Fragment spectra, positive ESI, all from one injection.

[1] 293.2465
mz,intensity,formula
53.0383,21,C4H5+
55.0545,32,C4H7+
56.0565,7,
65.0379,6,C5H5+
67.0543,100,C5H7+
68.0574,20,
77.0388,10,C6H5+
79.0538,37,C6H7+
81.0691,51,C6H9+
82.0723,4,
91.0541,40,C7H7+
93.0677,17,
95.0847,22,C7H11+
109.1023,11,
115.0536,7,C9H7+
116.0591,5,
Which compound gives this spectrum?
A weak lead: FA 18:3 methyl ester, C19H32O2, [M+H]+. tR 695 s.

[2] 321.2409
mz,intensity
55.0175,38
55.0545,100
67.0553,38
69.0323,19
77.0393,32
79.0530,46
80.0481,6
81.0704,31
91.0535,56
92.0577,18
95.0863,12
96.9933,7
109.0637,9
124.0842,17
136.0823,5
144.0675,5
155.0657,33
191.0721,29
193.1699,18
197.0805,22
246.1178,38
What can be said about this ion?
Best ion formula, uncertain: C20H33O3+. tR 696 s.

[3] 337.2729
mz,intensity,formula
55.0542,35,C4H7+
57.0337,24,C3H5O+
67.0546,100,C5H7+
72.0797,27,
81.0677,17,
83.0477,13,
86.0598,16,
93.0700,6,C7H9+
95.0847,55,C7H11+
96.0884,7,
97.0750,9,
107.0854,44,C8H11+
109.0982,38,
110.1026,15,
123.0082,25,
138.0191,10,
144.0936,7,
145.1007,13,C11H13+
168.0802,6,
What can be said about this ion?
Composition C21H37O3+; not identified further. tR 696 s.

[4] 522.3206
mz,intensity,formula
198.1271,100,C14H16N+
199.1310,13,
466.2570,6,C28H36NO5+ loss of C4H8
522.3204,13,C32H44NO5+ precursor
What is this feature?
Best ion formula, uncertain: C32H44NO5+. tR 697 s.
Chance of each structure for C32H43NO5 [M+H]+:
Tolypocladin A, CC(C)=CCc1cccc2[nH]c3c(c12)CC1CCC2(O)C45OC4C(O)C(C(C)(C)O)OC5CCC2(C)C31C, p=0.18
Tolypocladin K, CC(C)=CCc1ccc2c3c([nH]c2c1)C1(C)C(CCC2(O)C45OC4C(O)C(C(C)(C)O)OC5CCC12C)C3, p=0.13
C=CC(C)(C)c1ccc2c3c([nH]c2c1)C1(C)C(CCC2(O)C4=CC(O)C(C(C)(O)CO)OC4CCC21C)C3 (in silico), p=0.03
not listed, p=0.66

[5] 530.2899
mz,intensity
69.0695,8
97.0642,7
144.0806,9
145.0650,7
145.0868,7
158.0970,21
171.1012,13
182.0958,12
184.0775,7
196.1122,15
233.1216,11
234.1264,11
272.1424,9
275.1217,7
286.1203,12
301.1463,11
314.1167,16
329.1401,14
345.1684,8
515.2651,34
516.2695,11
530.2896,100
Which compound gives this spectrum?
Small ions: 158.0970 C11H12N+, 144.0806 C10H10N+, 69.0695 C5H9+. tR 697 s.

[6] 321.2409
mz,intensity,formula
71.0490,10,C4H7O+
89.0606,12,
95.0866,5,
97.0995,4,
109.0625,8,
123.0801,12,C8H11O+
130.1212,4,
161.1306,7,
163.1079,9,
167.1400,4,
179.1418,100,C12H19O+
180.1427,6,
181.1466,6,
224.1027,6,
253.1838,5,
262.2318,5,
265.1775,15,
266.1756,10,
321.2412,52,C20H33O3+ precursor
Best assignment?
Best ion formula, uncertain: C20H33O3+. A better scan would help confirm this. tR 698 s.

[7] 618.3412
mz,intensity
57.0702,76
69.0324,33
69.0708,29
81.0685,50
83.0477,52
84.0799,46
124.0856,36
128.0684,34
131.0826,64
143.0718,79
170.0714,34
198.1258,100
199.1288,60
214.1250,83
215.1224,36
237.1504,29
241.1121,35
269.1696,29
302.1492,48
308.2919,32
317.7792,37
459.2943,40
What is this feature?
Small ions: 84.0799 C5H10N+, 69.0708 C5H9+, 57.0702 C4H9+. tR 698 s.

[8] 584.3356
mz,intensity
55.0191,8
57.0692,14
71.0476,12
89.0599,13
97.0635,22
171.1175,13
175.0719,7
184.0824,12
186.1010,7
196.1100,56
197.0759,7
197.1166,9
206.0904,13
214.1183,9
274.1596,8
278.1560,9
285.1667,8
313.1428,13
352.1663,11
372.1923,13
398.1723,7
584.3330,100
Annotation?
Small ions: 171.1175 C13H15+, 89.0599 C4H9O2+, 57.0692 C4H9+. tR 699 s.

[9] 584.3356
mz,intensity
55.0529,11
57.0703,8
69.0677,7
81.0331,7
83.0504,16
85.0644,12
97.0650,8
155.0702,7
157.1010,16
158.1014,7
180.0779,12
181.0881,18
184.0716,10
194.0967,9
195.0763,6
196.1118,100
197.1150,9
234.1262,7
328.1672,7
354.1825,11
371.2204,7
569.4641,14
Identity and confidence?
Small ions: 157.1010 C12H13+, 97.0650 C6H9O+, 57.0703 C4H9+. Tentative formulas, best first: C37H46NO5+ 0.18. tR 701 s.

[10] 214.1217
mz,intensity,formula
55.0533,26,C4H7+
63.0221,8,C5H3+
65.0379,5,C5H5+
77.0386,15,C6H5+
91.0567,10,
96.9282,5,
102.0476,14,
104.0514,25,
106.0743,11,
114.0461,29,C9H6+•
115.0541,100,C9H7+ loss of C5H9NO
116.0575,19,
128.0630,7,
129.0677,5,
130.0653,22,C9H8N+ loss of C5H8O
139.0528,9,
142.0645,49,C10H8N+ loss of C4H8O
152.0619,12,C12H8+•
163.0544,9,
168.0675,10,
Identity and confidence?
Best ion formula, uncertain: C14H16NO+. tR 702 s.

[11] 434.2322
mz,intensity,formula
55.0172,21,C3H3O+
77.0387,15,C6H5+
91.0539,15,C7H7+
93.0707,14,C7H9+
103.0523,14,
105.0704,23,C8H9+
128.0606,12,
129.0670,29,
130.0650,54,C9H8N+
131.0670,15,
144.0793,15,
167.0718,100,C12H9N+•
168.0806,68,C12H10N+
169.0881,26,C12H11N+•
180.0802,23,C13H10N+
181.0872,55,C13H11N+•
182.0947,92,C10H14O3+•
183.1013,18,C10H15O3+
194.0961,12,C14H12N+
205.0849,13,C12H13O3+
217.0875,13,C16H11N+•
244.1104,12,C18H14N+
Annotation?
Best ion formula, uncertain: C27H32NO4+. tR 703 s.
Chance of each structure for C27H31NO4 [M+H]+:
CC1(C)OC23CCC4(C)C(O)(CCC5Cc6c([nH]c7ccccc67)C54C)C2=CC(=O)C1O3, p=0.37
not listed, p=0.63

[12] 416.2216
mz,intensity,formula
69.0709,15,
83.0485,19,C5H7O+
95.0485,14,C6H7O+
130.0646,91,C9H8N+
144.0795,23,
158.0961,25,C11H12N+
182.0961,94,C13H12N+
183.0983,16,
184.1108,20,C13H14N+
196.1113,13,C14H14N+
229.1197,14,
248.1416,14,C18H18N+
250.1572,60,C18H20N+
261.1089,15,
266.1125,13,
314.1531,14,C22H20NO+
316.1682,13,C22H22NO+
332.1638,20,C22H22NO2+ loss of C5H8O
371.2168,12,
383.1869,15,C26H25NO2+•
398.2073,57,
416.2190,100,C27H30NO3+ precursor
Best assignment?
Best ion formula, uncertain: C27H30NO3+. tR 703 s.
Chance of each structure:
CC1(C)OC23CCC4(C)C(O)(CCC5Cc6c([nH]c7ccccc67)C54C)C2=CC(=O)C1O3 as [M+H-H2O]+, p=0.19
Paspalinine-13-ene, CC1(C)OC23CCC4(C)C(=CCC5Cc6c([nH]c7ccccc67)C54C)C2=CC(=O)C1O3 as [M+H]+, p=0.05
not listed, p=0.76

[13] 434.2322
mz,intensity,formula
69.0697,11,C5H9+
71.0500,10,C4H7O+
130.0645,100,C9H8N+
131.0668,14,
144.0815,14,C10H10N+
158.0962,10,C11H12N+
171.0806,10,C12H11O+
182.0957,96,C13H12N+
183.0978,10,
186.0966,11,
196.1115,49,C14H14N+
272.1440,10,C20H18N+
274.1545,14,C17H22O3+•
302.1527,14,C21H20NO+
316.1677,21,C22H22NO+
317.1721,11,
320.1620,10,
370.2152,13,C26H28NO+ loss of CH2O2 + H2O
398.2076,23,
399.2121,12,
416.2215,38,C27H30NO3+ loss of H2O
434.2311,82,C27H32NO4+ precursor
What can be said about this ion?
Ion C27H32NO4+, likely [M+H]+ of C27H31NO4; structure open. Class: Naphthopyrans. tR 704 s.
Chance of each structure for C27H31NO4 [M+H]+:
CC1(C)OC23CCC4(C)C(O)(CCC5Cc6c([nH]c7ccccc67)C54C)C2=CC(=O)C1O3, p=0.20
7-hydroxypaxilline-13-ene, CC(C)(O)C1OC2(O)CCC3(C)C(=CCC4Cc5c([nH]c6ccccc56)C43C)C2=CC1=O, p=0.04
not listed, p=0.76

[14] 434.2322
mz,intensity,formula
55.0540,17,C4H7+
67.0534,16,C5H7+
81.0693,20,C6H9+
83.0479,16,
105.0675,14,
117.0688,19,C9H9+
128.0642,11,
129.0702,21,C10H9+
130.0638,76,
154.0669,11,
157.0860,12,C8H13O3+
167.0727,100,C12H9N+•
168.0797,54,C12H10N+
169.0867,15,C9H13O3+
171.0804,12,C12H11O+
172.0839,17,
180.0802,32,C13H10N+
181.0871,58,
182.0956,86,C13H12N+
183.0986,15,
194.0951,26,C14H12N+
218.0935,21,C13H14O3+•
Identity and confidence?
Ion C27H32NO4+, likely [M+H]+ of C27H31NO4; structure open. Class: Naphthopyrans. tR 704 s.
Chance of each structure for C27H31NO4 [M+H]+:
CC1(C)OC23CCC4(C)C(O)(CCC5Cc6c([nH]c7ccccc67)C54C)C2=CC(=O)C1O3, p=0.38
6-hydroxylpaspalinine, CC1(C)OC23OC1C(=O)C=C2C1CCC2Cc4c([nH]c5ccccc45)C2(C)C1(C)CC3O, p=0.03
not listed, p=0.59

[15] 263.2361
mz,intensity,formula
55.0544,48,C4H7+
65.0383,11,C5H5+
67.0541,100,C5H7+
77.0386,48,C6H5+
78.0472,8,
79.0548,17,C6H7+
80.0600,10,
81.0703,17,C6H9+
91.0541,36,C7H7+
92.0642,4,
93.0707,6,C7H9+
95.0838,6,
97.9755,6,
105.0673,9,
120.0781,4,
151.0503,6,
191.0691,8,
218.0964,5,
What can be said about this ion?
Ion C18H31O+, likely [M+H]+ of C18H30O; structure open. tR 705 s.

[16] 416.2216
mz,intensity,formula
83.0482,18,C5H7O+
116.9523,8,
130.0648,33,C9H8N+
133.0638,13,C9H9O+
144.0800,11,C10H10N+
158.0958,11,C11H12N+
169.0866,8,C9H13O3+
173.0961,10,C12H13O+
182.0954,100,C13H12N+
183.0996,18,
197.1147,14,
229.1218,8,C15H17O2+
250.1197,12,
250.1582,36,C18H20N+
253.1568,8,C18H21O+
316.1657,13,
332.1600,13,
347.1818,10,
381.2022,10,
398.2116,12,C27H28NO2+ loss of H2O
399.2124,10,
416.2219,94,C27H30NO3+ precursor
Which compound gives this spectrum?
Best ion formula, uncertain: C27H30NO3+. tR 706 s.
Chance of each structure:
CC1(C)OC23CCC4(C)C(O)(CCC5Cc6c([nH]c7ccccc67)C54C)C2=CC(=O)C1O3 as [M+H-H2O]+, p=0.20
Paspalinine-13-ene, CC1(C)OC23CCC4(C)C(=CCC5Cc6c([nH]c7ccccc67)C54C)C2=CC(=O)C1O3 as [M+H]+, p=0.05
not listed, p=0.75

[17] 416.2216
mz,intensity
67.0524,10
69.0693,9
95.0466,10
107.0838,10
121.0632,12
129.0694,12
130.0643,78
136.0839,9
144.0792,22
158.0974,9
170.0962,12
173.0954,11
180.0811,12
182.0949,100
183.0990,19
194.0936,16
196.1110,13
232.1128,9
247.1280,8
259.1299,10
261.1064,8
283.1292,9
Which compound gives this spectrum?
Best ion formula, uncertain: C27H30NO3+. tR 706 s.

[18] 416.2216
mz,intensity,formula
71.0841,16,
80.0589,24,
81.0702,14,C6H9+
91.0538,15,C7H7+
95.0494,14,C6H7O+
105.0691,18,C8H9+
130.0650,79,C9H8N+
133.0632,19,
142.0749,13,
143.0704,23,C7H11O3+
144.0788,16,
145.0654,17,C10H9O+
152.0616,15,C12H8+•
167.0715,100,
180.0813,25,C13H10N+
182.0961,65,C13H12N+
183.0993,22,
194.0950,35,C14H12N+
206.0955,19,C15H12N+
208.0851,16,
208.1069,16,
258.1245,14,C16H18O3+•
Best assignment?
Best ion formula, uncertain: C27H30NO3+. tR 707 s.
Chance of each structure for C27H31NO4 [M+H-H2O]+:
CC1(C)OC23CCC4(C)C(O)(CCC5Cc6c([nH]c7ccccc67)C54C)C2=CC(=O)C1O3, p=0.38
not listed, p=0.62

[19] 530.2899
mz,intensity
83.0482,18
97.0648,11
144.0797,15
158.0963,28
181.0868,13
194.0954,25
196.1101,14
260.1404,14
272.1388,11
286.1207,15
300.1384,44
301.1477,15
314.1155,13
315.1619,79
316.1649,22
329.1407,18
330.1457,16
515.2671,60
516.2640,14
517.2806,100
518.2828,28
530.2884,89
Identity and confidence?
Small ions: 158.0963 C11H12N+. Tentative formulas, best first: C33H40NO5+ 0.29. tR 708 s.

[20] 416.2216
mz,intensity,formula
83.0474,8,
85.1011,8,C6H13+
123.0771,7,
130.0642,53,C9H8N+
131.0665,9,
163.1449,9,
170.0961,20,C12H12N+
182.0951,100,C13H12N+
183.0972,8,
184.1108,12,C13H14N+
194.0954,12,C14H12N+
222.1284,7,C16H16N+
240.1468,11,
250.1233,12,C17H16NO+
284.1415,7,C21H18N+
285.1428,8,
316.1685,9,C22H22NO+
344.1620,7,C23H22NO2+ loss of C4H8O
398.2097,20,C27H28NO2+ loss of H2O
399.2148,21,
400.2275,7,
416.2201,72,C27H30NO3+ precursor
Annotation?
Best ion formula, uncertain: C27H30NO3+. tR 708 s.
Chance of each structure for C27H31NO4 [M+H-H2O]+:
CC1(C)OC23CCC4(C)C(O)(CCC5Cc6c([nH]c7ccccc67)C54C)C2=CC(=O)C1O3, p=0.18
not listed, p=0.82

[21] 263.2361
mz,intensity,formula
53.0386,17,C4H5+
55.0545,39,C4H7+
57.0336,6,C3H5O+
65.0381,6,C5H5+
67.0550,100,C5H7+
68.0569,17,
69.0704,7,C5H9+
77.0372,22,
79.0537,17,C6H7+
80.0570,8,
81.0694,41,C6H9+
82.0722,5,
83.0475,7,
83.0864,4,C6H11+
84.0524,9,
91.0536,23,C7H7+
93.0696,9,C7H9+
95.0854,23,C7H11+
116.0548,5,
121.1013,5,C9H13+
154.0604,7,
194.0964,9,
Which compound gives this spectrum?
Ion C18H31O+, likely [M+H]+ of C18H30O; structure open. Class: Fatty Acyls. tR 708 s.

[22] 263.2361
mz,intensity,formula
53.0384,6,C4H5+
55.0539,90,C4H7+
56.0587,8,
57.0699,18,C4H9+
65.0378,21,C5H5+
66.0453,7,
67.0546,100,C5H7+
77.0376,28,C6H5+
79.0534,55,C6H7+
81.0668,22,
83.0484,23,C5H7O+
85.0650,8,C5H9O+
91.0540,58,C7H7+
139.0549,14,
141.0729,7,
166.0635,10,
192.0802,6,
194.0963,19,
195.1092,17,
203.0756,5,
204.0788,7,
206.0941,10,
Annotation?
Ion C18H31O+, likely [M+H]+ of C18H30O; structure open. tR 708 s.

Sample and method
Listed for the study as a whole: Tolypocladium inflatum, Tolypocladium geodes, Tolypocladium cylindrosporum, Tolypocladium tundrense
MS platform: 6545 Q-TOF LC/MS
Study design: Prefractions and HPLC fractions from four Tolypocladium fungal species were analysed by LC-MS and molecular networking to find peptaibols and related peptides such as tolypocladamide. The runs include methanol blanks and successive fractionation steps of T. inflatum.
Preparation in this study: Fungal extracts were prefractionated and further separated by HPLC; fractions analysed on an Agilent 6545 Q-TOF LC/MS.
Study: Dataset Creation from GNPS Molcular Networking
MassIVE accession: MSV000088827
